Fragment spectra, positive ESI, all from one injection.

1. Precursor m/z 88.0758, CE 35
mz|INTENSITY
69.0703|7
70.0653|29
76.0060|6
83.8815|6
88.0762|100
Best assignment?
Ion C4H10NO+, likely [M+H]+ of C4H9NO; structure open. Estimated probability 0.83. Retention time: 6.2 min.
Fragment ions: 88.0762 C4H10NO+ precursor | 70.0653 C4H8N+
Candidates for C4H9NO [M+H]+, with the chance of each: 2-(1-Aziridinyl)ethanol, OCCN1CC1 0.14 | 3-aminobut-3-en-2-ol, C=C(N)C(C)O 0.06 | (1-methylaziridin-2-yl)methanol, CN1CC1CO 0.04 | something else 0.76

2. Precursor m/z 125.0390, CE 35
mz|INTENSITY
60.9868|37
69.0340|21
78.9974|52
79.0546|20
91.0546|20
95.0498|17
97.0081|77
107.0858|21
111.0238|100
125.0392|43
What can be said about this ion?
Probably not a sample metabolite as such: aluminium adduct ion, AlC2H10O4+. Estimated probability 0.86. Retention time: 6.2 min.

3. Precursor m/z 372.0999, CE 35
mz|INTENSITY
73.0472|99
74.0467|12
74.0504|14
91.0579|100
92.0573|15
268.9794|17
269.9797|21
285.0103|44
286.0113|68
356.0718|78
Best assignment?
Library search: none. Formula: undetermined. Retention time: 6.3 min.

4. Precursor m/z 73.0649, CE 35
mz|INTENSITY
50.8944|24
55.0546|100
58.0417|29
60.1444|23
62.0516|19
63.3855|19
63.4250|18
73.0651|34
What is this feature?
Ion C4H9O+, likely [M+H]+ of C4H8O; structure open. Estimated probability 0.71. Retention time: 6.3 min.
Fragment ions: 73.0651 C4H9O+ precursor | 55.0546 C4H7+
Candidates for C4H8O [M+H]+, with the chance of each: 2-methylpropanal, CC(C)C=O 0.33 | Butanone, CCC(C)=O 0.12 | Butanal, CCCC=O 0.07 | something else 0.48

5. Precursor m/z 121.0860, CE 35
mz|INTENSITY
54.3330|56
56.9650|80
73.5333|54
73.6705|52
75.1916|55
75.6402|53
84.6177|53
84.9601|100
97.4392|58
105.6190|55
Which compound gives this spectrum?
Best ion formula, uncertain: C5H13O3+. Some main peaks are unassigned, so the spectrum may be mixed. The spectrum may be mixed. Retention time: 6.3 min.

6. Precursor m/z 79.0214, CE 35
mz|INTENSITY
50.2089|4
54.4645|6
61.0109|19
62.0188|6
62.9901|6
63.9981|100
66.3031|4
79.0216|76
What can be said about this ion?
C2H6OS, seen as [M+H]+; assigned to Dimethyl sulfoxide, C[S+](C)[O-]. Estimated probability 0.90. Retention time: 6.3 min.
Fragment ions: 79.0216 C2H7OS+ precursor | 62.9901 CH3OS+ | 61.0109 C2H5S+
Candidates for C2H6OS [M+H]+, with the chance of each: Dimethyl sulfoxide, C[S+](C)[O-] 0.90 | something else 0.10

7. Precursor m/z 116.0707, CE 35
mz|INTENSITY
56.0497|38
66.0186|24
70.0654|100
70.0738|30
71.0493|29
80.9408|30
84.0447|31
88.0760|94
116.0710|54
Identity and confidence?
Ion C5H10NO2+, likely [M+H]+ of C5H9NO2; structure open. Estimated probability 0.83. Retention time: 6.3 min.
Fragment ions: 116.0710 C5H10NO2+ precursor | 88.0760 C4H10NO+ | 84.0447 C4H6NO+ | 71.0493 C4H7O+ | 70.0654 C4H8N+ | 56.0497 C3H6N+

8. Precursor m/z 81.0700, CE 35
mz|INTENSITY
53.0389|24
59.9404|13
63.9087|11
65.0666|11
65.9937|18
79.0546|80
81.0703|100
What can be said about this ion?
The ion is C6H9+. This scan alone may not settle the call. Retention time: 6.3 min.

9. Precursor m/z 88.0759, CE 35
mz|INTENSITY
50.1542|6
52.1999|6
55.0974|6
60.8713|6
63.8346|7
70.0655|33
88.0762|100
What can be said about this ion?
Ion C4H10NO+, likely [M+H]+ of C4H9NO; structure open. This scan alone may not settle the call. Estimated probability 0.71. Retention time: 6.3 min.
Fragment ions: 88.0762 C4H10NO+ precursor | 70.0655 C4H8N+
Candidates for C4H9NO [M+H]+, with the chance of each: 2-(1-Aziridinyl)ethanol, OCCN1CC1 0.24 | (1-methylaziridin-2-yl)methanol, CN1CC1CO 0.06 | 1,2-dimethylaziridin-2-ol, CN1CC1(C)O 0.05 | something else 0.65

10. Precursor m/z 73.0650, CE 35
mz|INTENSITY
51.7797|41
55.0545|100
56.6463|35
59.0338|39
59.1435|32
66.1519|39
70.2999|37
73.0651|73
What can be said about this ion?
The ion is C4H9O+. Some main peaks are unassigned, so the spectrum may be mixed. Retention time: 6.4 min.

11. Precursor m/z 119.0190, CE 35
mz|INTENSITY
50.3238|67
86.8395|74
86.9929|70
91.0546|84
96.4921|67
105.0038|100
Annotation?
Probably not a sample metabolite as such: magnesium adduct ion, MgC2H7O4+. Estimated probability 0.75. Retention time: 6.4 min.

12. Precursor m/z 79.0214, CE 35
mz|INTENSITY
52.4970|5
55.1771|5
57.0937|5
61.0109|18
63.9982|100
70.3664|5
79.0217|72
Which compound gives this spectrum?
C2H6OS, seen as [M+H]+; assigned to Dimethyl sulfoxide, C[S+](C)[O-]. Estimated probability 0.90. Retention time: 6.4 min.
Fragment ions: 79.0217 C2H7OS+ precursor | 61.0109 C2H5S+
Candidates for C2H6OS [M+H]+, with the chance of each: Dimethyl sulfoxide, C[S+](C)[O-] 0.90 | something else 0.10

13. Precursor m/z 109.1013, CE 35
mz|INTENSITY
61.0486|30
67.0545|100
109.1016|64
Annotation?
The ion is C8H13+. This scan alone may not settle the call. Estimated probability 0.98. Retention time: 6.4 min.
Fragment ions: 109.1016 C8H13+ precursor | 67.0545 C5H7+

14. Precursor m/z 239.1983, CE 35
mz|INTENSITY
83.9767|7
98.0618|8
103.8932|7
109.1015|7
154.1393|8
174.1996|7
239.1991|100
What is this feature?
Best ion formula, uncertain: C13H28NaO2+. This ion alone may not settle the call. Retention time: 6.4 min.

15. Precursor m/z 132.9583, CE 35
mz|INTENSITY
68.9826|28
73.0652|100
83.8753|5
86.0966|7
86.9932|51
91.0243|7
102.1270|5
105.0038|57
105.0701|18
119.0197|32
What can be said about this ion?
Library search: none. Formula: undetermined. The spectrum may be mixed. Retention time: 6.4 min.

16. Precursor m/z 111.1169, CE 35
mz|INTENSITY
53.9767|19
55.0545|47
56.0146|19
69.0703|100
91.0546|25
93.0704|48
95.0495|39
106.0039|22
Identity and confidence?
The ion is C8H15+. Retention time: 6.4 min.

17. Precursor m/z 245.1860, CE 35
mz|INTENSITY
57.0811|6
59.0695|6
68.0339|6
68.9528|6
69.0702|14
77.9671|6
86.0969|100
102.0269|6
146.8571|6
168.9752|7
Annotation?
Best ion formula, uncertain: C12H25N2O3+. Class: Carboxylic acids and derivatives. Estimated probability 0.71. Retention time: 6.4 min.
Fragment ions: 86.0969 C5H12N+ | 69.0702 C5H9+
Candidates for C12H24N2O3 [M+H]+, with the chance of each: H-Leu-Ile-OH, CCC(C)C(NC(=O)C(N)CC(C)C)C(=O)O 0.13 | Leucylleucine, CC(C)CC(N)C(=O)NC(CC(C)C)C(=O)O 0.05 | H-Ile-Leu-OH, CCC(C)C(N)C(=O)NC(CC(C)C)C(=O)O 0.04 | something else 0.78

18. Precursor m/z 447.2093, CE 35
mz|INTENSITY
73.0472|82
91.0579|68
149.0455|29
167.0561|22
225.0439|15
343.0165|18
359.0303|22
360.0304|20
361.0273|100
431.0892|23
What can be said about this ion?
Reads as multiply charged ion. This ion alone may not settle the call. Estimated probability 0.90. The spectrum may be mixed. Retention time: 6.4 min.

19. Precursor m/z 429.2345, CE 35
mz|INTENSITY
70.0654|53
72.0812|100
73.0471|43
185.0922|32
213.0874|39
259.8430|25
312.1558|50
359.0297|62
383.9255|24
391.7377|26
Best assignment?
Best ion formula, uncertain: C19H33N4O7+. Some main peaks are unassigned, so the spectrum may be mixed. Retention time: 6.4 min.

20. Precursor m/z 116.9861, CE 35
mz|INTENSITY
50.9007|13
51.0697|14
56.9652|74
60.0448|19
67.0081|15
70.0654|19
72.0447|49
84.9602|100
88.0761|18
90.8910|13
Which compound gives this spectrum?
Reads as inorganic or metal-containing ion. This scan alone may not settle the call. Estimated probability 0.78. Retention time: 6.4 min.

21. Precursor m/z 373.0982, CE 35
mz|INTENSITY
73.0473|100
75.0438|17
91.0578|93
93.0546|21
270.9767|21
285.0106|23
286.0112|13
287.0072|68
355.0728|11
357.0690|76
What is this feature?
Reads as siloxane background ion. Estimated probability 0.95. Retention time: 6.4 min.

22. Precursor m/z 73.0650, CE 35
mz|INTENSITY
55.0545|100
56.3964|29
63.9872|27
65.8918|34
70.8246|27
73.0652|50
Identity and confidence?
The ion is C4H9O+. Retention time: 6.5 min.

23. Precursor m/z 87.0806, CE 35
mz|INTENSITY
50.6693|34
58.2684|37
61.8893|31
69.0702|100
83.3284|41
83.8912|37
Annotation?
Ion C5H11O+, likely [M+H]+ of C5H10O; structure open. Some main peaks are unassigned, so the spectrum may be mixed. Retention time: 6.5 min.

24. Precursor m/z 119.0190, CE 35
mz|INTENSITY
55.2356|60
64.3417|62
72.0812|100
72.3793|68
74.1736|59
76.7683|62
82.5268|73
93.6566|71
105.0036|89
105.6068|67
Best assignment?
Probably not a sample metabolite as such: magnesium adduct ion, MgC2H7O4+. This scan alone may not settle the call. Estimated probability 0.71. Retention time: 6.5 min.

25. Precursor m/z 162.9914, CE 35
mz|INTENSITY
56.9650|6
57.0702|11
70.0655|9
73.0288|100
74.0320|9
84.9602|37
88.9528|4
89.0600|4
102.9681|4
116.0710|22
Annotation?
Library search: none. Formula: undetermined. The spectrum may be mixed. Retention time: 6.5 min.

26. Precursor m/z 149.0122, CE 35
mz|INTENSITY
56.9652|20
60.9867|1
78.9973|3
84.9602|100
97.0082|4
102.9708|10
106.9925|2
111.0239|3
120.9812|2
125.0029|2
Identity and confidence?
Probably not a sample metabolite as such: calcium adduct ion, CaC3H9O4+. Estimated probability 0.72. The spectrum may be mixed. Retention time: 6.5 min.

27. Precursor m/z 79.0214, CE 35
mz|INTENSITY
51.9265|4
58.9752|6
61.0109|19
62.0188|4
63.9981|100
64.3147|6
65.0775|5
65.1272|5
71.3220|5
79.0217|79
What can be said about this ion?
[M+H]+ of C2H6OS, probably Dimethyl sulfoxide, C[S+](C)[O-]. This scan alone may not settle the call. Estimated probability 0.84. Retention time: 6.5 min.
Fragment ions: 79.0217 C2H7OS+ precursor | 61.0109 C2H5S+
Candidates for C2H6OS [M+H]+, with the chance of each: Dimethyl sulfoxide, C[S+](C)[O-] 0.84 | something else 0.16

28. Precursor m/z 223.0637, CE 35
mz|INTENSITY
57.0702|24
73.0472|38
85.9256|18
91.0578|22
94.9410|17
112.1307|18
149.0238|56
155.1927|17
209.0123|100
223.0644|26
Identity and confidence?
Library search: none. Formula: undetermined. Small ions: 57.0702 C4H9+. Retention time: 6.5 min.

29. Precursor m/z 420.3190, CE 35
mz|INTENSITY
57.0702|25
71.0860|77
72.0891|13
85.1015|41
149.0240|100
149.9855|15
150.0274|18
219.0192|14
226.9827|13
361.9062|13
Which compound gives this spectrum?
[M+H]+ of C26H42O4; a weak lead is Diisononyl phthalate, CC(C)CCCCCCOC(=O)c1ccccc1C(=O)OCCCCCCC(C)C or something close to it. The selected precursor is its M+1 isotope peak. Estimated probability 0.54. Retention time: 6.5 min.

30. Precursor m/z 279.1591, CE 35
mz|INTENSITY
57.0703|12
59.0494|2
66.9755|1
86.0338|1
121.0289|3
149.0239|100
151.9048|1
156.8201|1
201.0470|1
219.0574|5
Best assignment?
Likely Dibutyl phthalate, CCCCOC(=O)c1ccccc1C(=O)OCCCC or a close isomer (C16H22O4, [M+H]+). Class: Benzene and substituted derivatives. Estimated probability 0.82. Retention time: 6.5 min.
Fragment ions: 149.0239 C8H5O3+ | 57.0703 C4H9+
Candidates for C16H22O4 [M+H]+, with the chance of each: Dibutyl phthalate, CCCCOC(=O)c1ccccc1C(=O)OCCCC 0.82 | Diisobutyl phthalate, CC(C)COC(=O)c1ccccc1C(=O)OCC(C)C 0.06 | something else 0.12

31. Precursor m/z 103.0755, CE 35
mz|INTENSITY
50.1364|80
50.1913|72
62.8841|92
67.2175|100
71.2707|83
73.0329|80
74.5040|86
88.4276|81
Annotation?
Best ion formula, uncertain: C5H11O2+. This scan alone may not settle the call. Some main peaks are unassigned, so the spectrum may be mixed. Retention time: 6.5 min.

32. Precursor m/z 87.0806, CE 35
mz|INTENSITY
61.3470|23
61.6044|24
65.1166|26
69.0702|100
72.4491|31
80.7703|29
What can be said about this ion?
The ion is C5H11O+. This scan alone may not settle the call. Some main peaks are unassigned, so the spectrum may be mixed. Retention time: 6.5 min.

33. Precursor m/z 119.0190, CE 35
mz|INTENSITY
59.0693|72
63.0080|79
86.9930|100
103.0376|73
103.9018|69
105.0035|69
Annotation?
Probably not a sample metabolite as such: magnesium adduct ion, MgC3H6NONa+. Estimated probability 0.53. The spectrum may be mixed. Retention time: 6.5 min.

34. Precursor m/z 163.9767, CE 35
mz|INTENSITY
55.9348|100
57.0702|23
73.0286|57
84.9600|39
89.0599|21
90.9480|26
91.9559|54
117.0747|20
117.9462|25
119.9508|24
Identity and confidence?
Reads as inorganic or metal-containing ion. Estimated probability 0.80. Retention time: 6.6 min.

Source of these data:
Species: Vibrio cholerae
Mass spectrometer: Thermo Fusion Orbitrap
Strain: N16961 background
Material: bacterial cells
Method: rp pos
Sample: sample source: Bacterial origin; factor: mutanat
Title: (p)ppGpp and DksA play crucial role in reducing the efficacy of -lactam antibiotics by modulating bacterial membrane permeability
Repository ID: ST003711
